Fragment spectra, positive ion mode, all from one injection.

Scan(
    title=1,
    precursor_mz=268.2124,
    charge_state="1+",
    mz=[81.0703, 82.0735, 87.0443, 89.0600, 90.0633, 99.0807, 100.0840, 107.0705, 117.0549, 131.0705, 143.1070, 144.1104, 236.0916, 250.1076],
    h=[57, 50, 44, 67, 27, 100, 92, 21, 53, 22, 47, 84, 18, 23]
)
C12H30NO5+; most likely C12H26O5 as [M+NH4]+. No structure assigned. Estimated probability 0.84. tR 3.7 min.
Peak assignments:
  m/z 143.1070 C8H15O2+
  m/z 131.0705 C6H11O3+
  m/z 117.0549 C5H9O3+
  m/z 107.0705 C4H11O3+
  m/z 99.0807 C6H11O+
  m/z 89.0600 C4H9O2+
  m/z 87.0443 C4H7O2+
  m/z 81.0703 C6H9+

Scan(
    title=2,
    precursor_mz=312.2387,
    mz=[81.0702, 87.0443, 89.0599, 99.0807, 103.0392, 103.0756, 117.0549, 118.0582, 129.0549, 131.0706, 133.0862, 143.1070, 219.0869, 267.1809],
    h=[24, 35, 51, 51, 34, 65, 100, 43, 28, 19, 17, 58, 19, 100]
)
C14H34NO6+; most likely C14H30O6 as [M+NH4]+. No structure assigned. Estimated probability 0.71. tR 3.8 min.
Peak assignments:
  m/z 267.1809 C12H27O6+ (C2H7N lost)
  m/z 143.1070 C8H15O2+
  m/z 133.0862 C6H13O3+
  m/z 131.0706 C6H11O3+
  m/z 129.0549 C6H9O3+
  m/z 117.0549 C5H9O3+
  m/z 103.0756 C5H11O2+
  m/z 103.0392 C4H7O3+
  m/z 99.0807 C6H11O+
  m/z 89.0599 C4H9O2+
  m/z 87.0443 C4H7O2+
  m/z 81.0702 C6H9+

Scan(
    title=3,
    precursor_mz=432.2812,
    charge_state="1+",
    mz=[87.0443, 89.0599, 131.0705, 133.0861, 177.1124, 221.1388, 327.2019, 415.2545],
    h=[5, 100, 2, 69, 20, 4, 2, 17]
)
Likely Nonaethylene glycol, OCCOCCOCCOCCOCCOCCOCCOCCOCCO (C18H38O10, [M+NH4]+). Estimated probability 0.72. tR 3.8 min.
Peak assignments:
  m/z 415.2545 C18H39O10+ (NH3 lost)
  m/z 177.1124 C8H17O4+ (*CCOCCOCCOCCO)
  m/z 133.0861 C6H13O3+ (*CCOCCOCCO)
  m/z 89.0599 C4H9O2+ (*CCOCCO)
  m/z 87.0443 C4H7O2+
Possible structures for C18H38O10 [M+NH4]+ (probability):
  Nonaethylene glycol, OCCOCCOCCOCCOCCOCCOCCOCCOCCO, p=72%
  something else, p=28%

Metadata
Source given for the study: environmental samples
Mass spectrometer: Q Exactive
Material: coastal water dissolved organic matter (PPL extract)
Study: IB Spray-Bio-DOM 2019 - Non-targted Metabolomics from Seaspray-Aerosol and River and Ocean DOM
Keywords: Sea Spray, Aerosol, DOM, Xenobiotics, Non-Targetd Metabolomics
